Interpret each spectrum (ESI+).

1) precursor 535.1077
81.0345	3
85.0287	3
99.0437	2
109.0297	4
127.0402	6 "C6H7O3+"
145.0507	3
159.0286	6
231.0555	3
287.0027	3
287.0558	100 "C15H11O6+"
288.0564	14
347.0179	2
Result: [M+H]+ of C24H22O14; probably UNII-Y21Y84KXUM, O=C(O)CC(=O)OCC1OC(Oc2c(-c3ccc(O)cc3)oc3cc(O)cc(O)c3c2=O)C(O)C(O)C1O or a near isomer. Likely class: Flavonoids. (p = 0.74). RT = 225 s.
Chance of each structure for C24H22O14 [M+H]+: UNII-Y21Y84KXUM, O=C(O)CC(=O)OCC1OC(Oc2c(-c3ccc(O)cc3)oc3cc(O)cc(O)c3c2=O)C(O)C(O)C1O: 74% | other: 26%

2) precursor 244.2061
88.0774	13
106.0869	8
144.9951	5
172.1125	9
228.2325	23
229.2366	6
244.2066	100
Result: Ion formula probably C17H26N+. RT = 276 s

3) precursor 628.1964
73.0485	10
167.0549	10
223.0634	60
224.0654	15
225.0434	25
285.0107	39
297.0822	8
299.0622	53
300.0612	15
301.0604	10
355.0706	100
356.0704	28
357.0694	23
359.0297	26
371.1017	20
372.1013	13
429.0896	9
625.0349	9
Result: Likely siloxane background ion. (p = 0.95). RT = 548 s

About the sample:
Source given for the study: food metagenome
Mass spectrometer: maXis
Preparation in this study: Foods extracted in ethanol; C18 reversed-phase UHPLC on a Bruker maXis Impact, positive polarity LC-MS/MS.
This injection: method: C18 RP-UHPLC, positive mode, maXis Impact; material: food; extract: ethanol; dose: 25x dilution
Title: FOOD Project - Plate 1
Keywords: Global FoodOmics, plate_1, simple and complex
